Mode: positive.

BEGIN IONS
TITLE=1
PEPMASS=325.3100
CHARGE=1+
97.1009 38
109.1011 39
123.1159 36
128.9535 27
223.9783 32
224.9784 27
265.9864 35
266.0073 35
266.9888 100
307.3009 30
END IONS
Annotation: Composition C21H41O2+; not identified further. A better scan would help confirm this. Elutes at 1786 s.

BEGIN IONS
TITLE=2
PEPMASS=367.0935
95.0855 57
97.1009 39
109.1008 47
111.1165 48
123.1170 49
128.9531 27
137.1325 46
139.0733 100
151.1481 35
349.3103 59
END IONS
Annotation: Small ions: 151.1481 C11H19+, 137.1325 C10H17+, 123.1170 C9H15+, 111.1165 C8H15+, 109.1008 C8H13+, 97.1009 C7H13+, 95.0855 C7H11+. Formula: undetermined. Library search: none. Elutes at 1807 s.

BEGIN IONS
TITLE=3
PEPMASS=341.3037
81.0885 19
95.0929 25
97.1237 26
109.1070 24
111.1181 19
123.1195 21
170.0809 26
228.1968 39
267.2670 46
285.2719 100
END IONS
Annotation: Ion formula probably C21H41O3+. A better scan would help confirm this. Some main peaks are unassigned, so the spectrum may be mixed. Elutes at 1816 s.

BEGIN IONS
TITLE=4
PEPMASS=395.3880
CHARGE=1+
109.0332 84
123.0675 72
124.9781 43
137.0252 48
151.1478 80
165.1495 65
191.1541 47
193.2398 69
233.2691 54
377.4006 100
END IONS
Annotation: Composition C26H51O2+; not identified further. A better scan would help confirm this. Some main peaks are unassigned, so the spectrum may be mixed. Elutes at 1820 s.

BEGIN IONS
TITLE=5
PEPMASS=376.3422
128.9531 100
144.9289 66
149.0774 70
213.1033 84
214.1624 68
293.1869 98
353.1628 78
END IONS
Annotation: Ion formula probably C21H46NO4+. Elutes at 1821 s.

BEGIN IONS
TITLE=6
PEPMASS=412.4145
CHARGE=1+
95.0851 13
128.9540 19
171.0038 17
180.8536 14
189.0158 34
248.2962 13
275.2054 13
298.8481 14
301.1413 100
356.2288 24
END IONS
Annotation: Ion formula probably C26H54NO2+. A better scan would help confirm this. Some main peaks are unassigned, so the spectrum may be mixed. Elutes at 1841 s.

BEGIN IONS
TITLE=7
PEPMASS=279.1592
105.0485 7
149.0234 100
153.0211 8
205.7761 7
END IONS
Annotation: Ion C16H23O4+, likely [M+H]+ of C16H22O4; structure open. Estimated probability 0.78. Elutes at 1844 s.
Fragment ions: 149.0234 = C8H5O3+ loss of C8H18O
Chance of each structure for C16H22O4 [M+H]+: Diisobutyl phthalate, CC(C)COC(=O)c1ccccc1C(=O)OCC(C)C (0.30); Dibutyl phthalate, CCCCOC(=O)c1ccccc1C(=O)OCCCC (0.06); Octyl hydrogen phthalate, CCCCCCCCOC(=O)c1ccccc1C(=O)O (0.06); something else (0.58)

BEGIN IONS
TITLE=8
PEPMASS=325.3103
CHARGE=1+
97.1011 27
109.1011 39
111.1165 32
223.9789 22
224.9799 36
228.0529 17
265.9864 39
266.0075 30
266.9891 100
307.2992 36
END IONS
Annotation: Composition C21H41O2+; not identified further. A better scan would help confirm this. Elutes at 1847 s.

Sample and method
Species: Homo sapiens
Acquired on: LTQ Orbitrap Velos
Study design: Primary human lung fibroblasts were infected with recombinant MERS coronavirus (icMERS-CoV) or mock-infected, and cells were collected over a 0 to 48 h time course for lipidomics. The design compares infected with time-matched mock cells, with five replicates per condition.
Treatment: mock infection (no virus)
Material: primary lung fibroblasts
Method: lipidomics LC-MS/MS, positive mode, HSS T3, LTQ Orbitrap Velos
Time: 0 h
Dataset: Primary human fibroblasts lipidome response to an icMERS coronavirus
